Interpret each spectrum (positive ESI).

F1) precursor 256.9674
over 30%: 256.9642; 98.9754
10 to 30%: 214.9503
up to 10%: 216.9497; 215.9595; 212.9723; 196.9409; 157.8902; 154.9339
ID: Reads as inorganic or metal-containing ion. Elutes at 38 s.

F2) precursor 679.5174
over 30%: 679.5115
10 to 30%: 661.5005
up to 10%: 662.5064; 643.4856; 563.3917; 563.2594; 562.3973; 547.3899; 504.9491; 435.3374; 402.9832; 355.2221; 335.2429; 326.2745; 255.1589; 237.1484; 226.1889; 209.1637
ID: [M+H]+ of C36H66N6O6; best candidate, uncertain: O=C1CCCCC(=O)NCCCCCCNC(=O)CCCCC(=O)NCCCCCCNC(=O)CCCCC(=O)NCCCCCCN1. This scan alone may not settle the call. Elutes at 48 s.
Annotated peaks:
- 679.5115: precursor
- 661.5005: C36H65N6O5+ (loss of H2O)
- 643.4856: C36H63N6O4+ (loss of 2 H2O)
- 563.3917: C29H51N6O5+
- 562.3973: C30H52N5O5+
- 237.1484: C14H21O3+
- 209.1637: C12H21N2O+
Structure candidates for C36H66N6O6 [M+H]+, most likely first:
- O=C1CCCCC(=O)NCCCCCCNC(=O)CCCCC(=O)NCCCCCCNC(=O)CCCCC(=O)NCCCCCCN1: 0.50
- none of these: 0.50

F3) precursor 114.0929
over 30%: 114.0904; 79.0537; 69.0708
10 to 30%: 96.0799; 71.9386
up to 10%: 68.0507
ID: [M+H]+ of C6H11NO; best candidate, uncertain: Caprolactam, OC1=NCCCCC1. Elutes at 53 s.
Annotated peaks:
- 114.0904: precursor
- 96.0799: C6H10N+ (loss of H2O)
- 79.0537: C6H7+ (loss of H2O + NH3)
- 69.0708: C5H9+ (loss of CH3NO)
Structure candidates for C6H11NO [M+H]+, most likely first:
- Caprolactam, OC1=NCCCCC1: 0.70
- none of these: 0.30

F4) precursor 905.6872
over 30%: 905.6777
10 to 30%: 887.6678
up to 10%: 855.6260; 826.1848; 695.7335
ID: Ion formula probably C48H89N8O8+. This ion alone may not settle the call. Elutes at 54 s.

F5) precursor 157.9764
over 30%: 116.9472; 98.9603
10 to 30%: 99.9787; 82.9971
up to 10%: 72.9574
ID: Reads as inorganic or metal-containing ion. This scan alone may not settle the call. Elutes at 55 s.

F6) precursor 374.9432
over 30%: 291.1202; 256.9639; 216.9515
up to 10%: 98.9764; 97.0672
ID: Reads as inorganic or metal-containing ion. Elutes at 56 s.

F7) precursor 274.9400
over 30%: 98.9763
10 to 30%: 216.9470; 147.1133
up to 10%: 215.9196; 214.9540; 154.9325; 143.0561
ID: Reads as inorganic or metal-containing ion. Elutes at 60 s.

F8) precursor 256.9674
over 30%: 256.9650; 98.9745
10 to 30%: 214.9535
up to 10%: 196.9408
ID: Reads as inorganic or metal-containing ion. This scan alone may not settle the call. Elutes at 70 s.

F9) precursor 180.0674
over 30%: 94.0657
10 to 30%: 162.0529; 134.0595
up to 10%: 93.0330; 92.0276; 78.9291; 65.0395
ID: [M+H]+ of C9H9NO3, probably 4-Acetamidobenzoic acid, CC(=O)Nc1ccc(C(=O)O)cc1. Elutes at 74 s.
Annotated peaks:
- 134.0595: C8H8NO+ (loss of CH2O2)
- 94.0657: C6H8N+ (loss of C3H2O3)
- 93.0330: C6H5O+ (loss of C3H5NO2)
- 65.0395: C5H5+
Structure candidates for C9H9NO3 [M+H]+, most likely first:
- 4-Acetamidobenzoic acid, CC(=O)Nc1ccc(C(=O)O)cc1: 0.72
- none of these: 0.28

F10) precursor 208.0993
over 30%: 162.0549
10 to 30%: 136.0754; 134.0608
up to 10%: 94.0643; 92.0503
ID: Ion C11H14NO3+, likely [M+H]+ of C11H13NO3; structure open. Elutes at 75 s.
Annotated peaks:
- 162.0549: C9H8NO2+ (loss of C2H6O)
- 136.0754: C8H10NO+ (loss of C3H4O2)
- 134.0608: C8H8NO+ (loss of C3H6O2)
- 94.0643: C6H8N+
Structure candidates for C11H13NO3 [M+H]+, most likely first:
- ethyl 3-acetyl-4-aminobenzoate, CCOC(=O)c1ccc(N)c(C(C)=O)c1: 0.12
- ethyl 4-oxo-4-pyridin-2-ylbutanoate, CCOC(=O)CCC(=O)c1ccccn1: 0.04
- none of these: 0.84

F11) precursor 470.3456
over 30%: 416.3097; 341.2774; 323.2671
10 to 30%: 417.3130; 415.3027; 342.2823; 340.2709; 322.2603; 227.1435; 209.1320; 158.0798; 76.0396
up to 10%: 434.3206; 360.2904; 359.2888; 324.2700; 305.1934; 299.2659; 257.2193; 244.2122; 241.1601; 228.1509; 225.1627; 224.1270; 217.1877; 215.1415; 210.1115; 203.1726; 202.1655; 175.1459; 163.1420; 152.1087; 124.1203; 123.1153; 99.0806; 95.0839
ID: Mass differences fit 3 H2O to 416.3097. Low-mass fragments fit 76.0396 C2H6NO2+. Elutes at 91 s.

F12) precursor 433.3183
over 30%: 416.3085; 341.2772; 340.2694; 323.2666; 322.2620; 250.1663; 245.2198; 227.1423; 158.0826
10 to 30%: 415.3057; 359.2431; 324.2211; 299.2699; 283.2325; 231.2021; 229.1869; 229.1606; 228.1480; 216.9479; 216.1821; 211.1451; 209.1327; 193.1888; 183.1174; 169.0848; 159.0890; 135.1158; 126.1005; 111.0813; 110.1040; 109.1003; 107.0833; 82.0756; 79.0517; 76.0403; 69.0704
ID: Mass differences fit H2O to 415.3057. Low-mass fragments fit 111.0813 C7H11O+, 109.1003 C8H13+, 76.0403 C2H6NO2+, 69.0704 C5H9+. Elutes at 93 s.

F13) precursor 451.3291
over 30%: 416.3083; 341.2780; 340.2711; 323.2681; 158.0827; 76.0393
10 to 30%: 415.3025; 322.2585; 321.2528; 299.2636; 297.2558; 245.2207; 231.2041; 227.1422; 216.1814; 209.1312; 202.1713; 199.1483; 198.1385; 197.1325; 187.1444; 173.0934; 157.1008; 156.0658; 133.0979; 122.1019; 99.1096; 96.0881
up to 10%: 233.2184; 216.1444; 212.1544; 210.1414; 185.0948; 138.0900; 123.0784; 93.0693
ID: Mass differences fit 2 H2O to 415.3025. Low-mass fragments fit 157.1008 C12H13+, 156.0658 C7H10NO3+, 93.0693 C7H9+, 76.0393 C2H6NO2+. Elutes at 95 s.

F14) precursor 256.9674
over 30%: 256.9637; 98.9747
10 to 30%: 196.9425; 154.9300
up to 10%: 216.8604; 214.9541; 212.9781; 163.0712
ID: Reads as inorganic or metal-containing ion. Elutes at 117 s.

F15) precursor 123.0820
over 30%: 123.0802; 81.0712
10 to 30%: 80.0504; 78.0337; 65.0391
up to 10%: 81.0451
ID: Composition C8H11O+; not identified further. This scan alone may not settle the call. Elutes at 143 s.

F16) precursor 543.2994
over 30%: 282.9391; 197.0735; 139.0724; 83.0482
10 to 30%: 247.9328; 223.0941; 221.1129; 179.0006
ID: Composition C29H44NaO8+; not identified further. This ion alone may not settle the call. Elutes at 147 s.

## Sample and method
Instrument: 6560 Q-TOF LC/MS
Study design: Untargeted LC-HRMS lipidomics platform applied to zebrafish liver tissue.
Sample metadata: run type: pooled QC
Project: Lipidomics of zebrafish liver tissues
MassIVE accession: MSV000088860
